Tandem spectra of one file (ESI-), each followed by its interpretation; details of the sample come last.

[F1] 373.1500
- >50%: 59.0138 [C2H3O2-]
- 5-20%: 57.3930
Assignment: Best ion formula, uncertain: C17H25O9-. This scan alone may not settle the call. (p = 0.88) The spectrum may be mixed. Retention 677 s. Collision energy 30.

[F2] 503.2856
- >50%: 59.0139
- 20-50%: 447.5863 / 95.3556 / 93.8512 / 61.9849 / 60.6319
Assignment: Best ion formula, uncertain: C25H43O10-. This ion alone may not settle the call. Some main peaks are unassigned, so the spectrum may be mixed. The spectrum may be mixed. Retention 677 s. Collision energy 30.

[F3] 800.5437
- >50%: 281.2487 [C18H33O2-]
- 5-20%: 800.5449 [C43H79NO10P- (precursor)] / 282.2519
Assignment: Likely the lipid PS 37:2 (C43H80NO10P, [M-H]-). (p = 0.71). Retention 677 s. Collision energy 30.

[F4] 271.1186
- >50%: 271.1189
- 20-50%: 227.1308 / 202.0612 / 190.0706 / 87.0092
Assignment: Best ion formula, uncertain: C13H19O6-. The spectrum may be mixed. Retention 677 s. Collision energy 30.

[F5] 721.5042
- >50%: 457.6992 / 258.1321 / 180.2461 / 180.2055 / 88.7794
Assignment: Best ion formula, uncertain: C45H69O7-. This scan alone may not settle the call. Some main peaks are unassigned, so the spectrum may be mixed. Retention 677 s. Collision energy 30.

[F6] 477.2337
- >50%: 59.0139 [C2H3O2-]
- 20-50%: 103.3444
- 5-20%: 82.3911 / 60.9750
Assignment: Composition C22H37O11-; not identified further. This scan alone may not settle the call. (p = 0.90) The spectrum may be mixed. Retention 678 s. Collision energy 30.

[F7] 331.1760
- >50%: 59.0138 [C2H3O2-]
- 5-20%: 271.1216 / 104.8595 / 96.8098 / 79.2041
Assignment: Best ion formula, uncertain: C16H27O7-. (p = 0.70) The spectrum may be mixed. Retention 678 s. Collision energy 30.

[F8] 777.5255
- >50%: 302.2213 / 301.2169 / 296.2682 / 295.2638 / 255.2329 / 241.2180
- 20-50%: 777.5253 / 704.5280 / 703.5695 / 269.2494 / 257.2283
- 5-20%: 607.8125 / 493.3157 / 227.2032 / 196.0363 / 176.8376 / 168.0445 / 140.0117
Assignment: Best ion formula, uncertain: C44H75NO8P-. Retention 678 s. Collision energy 30.

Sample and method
Source: Caenorhabditis elegans
Acquired on: Thermo Orbitrap ID-X Tribrid
Material: whole worms (day 1 adults)
Medium: NGM plates with OP50, 51 mM NaCl
Time: day 1 adult
Genotype: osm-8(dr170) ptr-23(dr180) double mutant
Method: negative mode lipidomics, C18
Run details: sample source: C.Elegans tissue
Title: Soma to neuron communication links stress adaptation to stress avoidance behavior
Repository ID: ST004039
